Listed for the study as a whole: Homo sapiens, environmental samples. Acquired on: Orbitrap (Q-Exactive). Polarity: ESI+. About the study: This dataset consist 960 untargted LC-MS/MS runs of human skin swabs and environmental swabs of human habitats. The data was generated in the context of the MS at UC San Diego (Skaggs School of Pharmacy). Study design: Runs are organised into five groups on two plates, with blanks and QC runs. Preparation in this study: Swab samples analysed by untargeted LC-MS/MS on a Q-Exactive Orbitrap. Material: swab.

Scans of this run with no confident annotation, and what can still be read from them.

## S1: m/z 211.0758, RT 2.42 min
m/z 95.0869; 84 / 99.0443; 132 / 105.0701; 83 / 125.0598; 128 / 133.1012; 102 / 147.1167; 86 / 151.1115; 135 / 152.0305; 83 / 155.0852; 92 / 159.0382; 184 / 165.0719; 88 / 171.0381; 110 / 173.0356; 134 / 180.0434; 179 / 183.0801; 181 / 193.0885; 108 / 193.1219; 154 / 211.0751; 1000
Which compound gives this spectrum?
Ion formula probably C14H11O2+. A better scan would help confirm this.

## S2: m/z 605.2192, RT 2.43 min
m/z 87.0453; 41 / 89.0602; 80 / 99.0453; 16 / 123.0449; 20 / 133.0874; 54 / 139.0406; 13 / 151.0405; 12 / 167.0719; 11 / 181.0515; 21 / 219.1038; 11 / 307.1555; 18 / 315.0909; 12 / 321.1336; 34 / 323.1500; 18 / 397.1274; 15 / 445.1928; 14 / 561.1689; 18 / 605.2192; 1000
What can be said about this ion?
Ion formula C28H38NaO13+; adduct and structure open. A better scan would help confirm this.

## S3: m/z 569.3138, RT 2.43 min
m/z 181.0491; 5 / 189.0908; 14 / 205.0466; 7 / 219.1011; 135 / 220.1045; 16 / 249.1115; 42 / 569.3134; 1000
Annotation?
[M+Na]+ of C24H50O13, probably dodecaethylene glycol, OCCOCCOCCOCCOCCOCCOCCOCCOCCOCCOCCOCCO. Class: Organooxygen compounds. This ion alone may not settle the call.
Annotated peaks: 189.0908 = C12H13O2+ | 219.1011 = C13H15O3+ | 249.1115 = C14H17O4+ | 569.3134 = C24H50NaO13+ (precursor)
